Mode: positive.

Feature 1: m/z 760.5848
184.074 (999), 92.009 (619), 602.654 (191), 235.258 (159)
C42H83NO8P+; most likely C42H82NO8P as [M+H]+. No structure assigned. Likely class: Glycerophospholipids. Estimated probability 0.81. Retention time: 63 s. Collision energy 30.

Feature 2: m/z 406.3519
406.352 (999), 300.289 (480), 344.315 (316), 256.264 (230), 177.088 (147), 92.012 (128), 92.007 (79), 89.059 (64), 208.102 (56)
Fragment formulas: 344.315 C20H42NO3+, 300.289 C18H38NO2+, 256.264 C16H34NO+. C22H48NO5+; most likely C22H47NO5 as [M+H]+. No structure assigned. Estimated probability 0.80. Retention time: 178 s. Collision energy 30.
Chance of each structure for C22H47NO5 [M+H]+: CCCCCCCCCCCCN(CCOCCO)CCOCCOCCO: 0.48 | not listed: 0.52

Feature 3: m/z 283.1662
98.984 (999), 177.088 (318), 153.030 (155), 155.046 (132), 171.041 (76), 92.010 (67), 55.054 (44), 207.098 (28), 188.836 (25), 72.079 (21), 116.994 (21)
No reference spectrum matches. Candidate ion formulas, none certain: C17H24NaO2+, score 0.16. The spectrum may be mixed. Retention time: 181 s. Collision energy 30.

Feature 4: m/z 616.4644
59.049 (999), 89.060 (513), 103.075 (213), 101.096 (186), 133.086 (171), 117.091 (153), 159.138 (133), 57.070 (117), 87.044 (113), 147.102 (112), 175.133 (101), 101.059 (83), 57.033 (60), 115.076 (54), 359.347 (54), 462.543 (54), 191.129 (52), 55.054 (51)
[M+NH4]+ of C30H62O11; a weak lead is CCCCCCCCCCOCCOCCOCCOCCOCCOCCOCCOCCOCCOCCO or something close to it. Estimated probability 0.50. The spectrum may be mixed. Retention time: 187 s. Collision energy 30.

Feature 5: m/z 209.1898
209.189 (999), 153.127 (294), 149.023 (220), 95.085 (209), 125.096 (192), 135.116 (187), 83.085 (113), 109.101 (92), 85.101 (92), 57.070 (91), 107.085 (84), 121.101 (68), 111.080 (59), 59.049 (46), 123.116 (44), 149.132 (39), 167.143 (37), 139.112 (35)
C14H25O+; most likely C14H24O as [M+H]+. No structure assigned. Estimated probability 0.82. Retention time: 198 s. Collision energy 30.

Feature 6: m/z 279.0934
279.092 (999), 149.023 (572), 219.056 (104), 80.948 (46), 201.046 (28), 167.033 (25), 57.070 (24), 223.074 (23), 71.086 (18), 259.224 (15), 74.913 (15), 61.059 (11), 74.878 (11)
Tentative composition C18H16OP+. The call may need more than this one scan. The spectrum may be mixed. Retention time: 303 s. Collision energy 30.

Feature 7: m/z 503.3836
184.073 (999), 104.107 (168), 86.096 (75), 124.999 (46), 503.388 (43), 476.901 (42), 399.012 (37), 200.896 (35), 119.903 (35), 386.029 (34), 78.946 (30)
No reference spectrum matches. No formula scored well. By mass alone: 104.107 C5H14NO+, 86.096 C5H12N+. Often a marker: 104.107 (choline); isomers are possible. Retention time: 366 s. Collision energy 30.

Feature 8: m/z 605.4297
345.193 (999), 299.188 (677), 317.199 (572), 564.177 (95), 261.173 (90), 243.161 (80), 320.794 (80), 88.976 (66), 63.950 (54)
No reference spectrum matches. Candidate ion formulas, none certain: C34H63NaO5P+, score 0.09. Retention time: 372 s. Collision energy 30.

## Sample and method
Species: Mus musculus
Mass spectrometer: Thermo Q Exactive Orbitrap
Sample metadata: dose: 100 uM; genotype: Bckdha knockout; treatment: iso-FA 16:0[D7] tracer; strain: 3T3-L1; material: differentiated adipocytes (cultured cells); time: 96 h; cobalamin: 500 nM
Dataset: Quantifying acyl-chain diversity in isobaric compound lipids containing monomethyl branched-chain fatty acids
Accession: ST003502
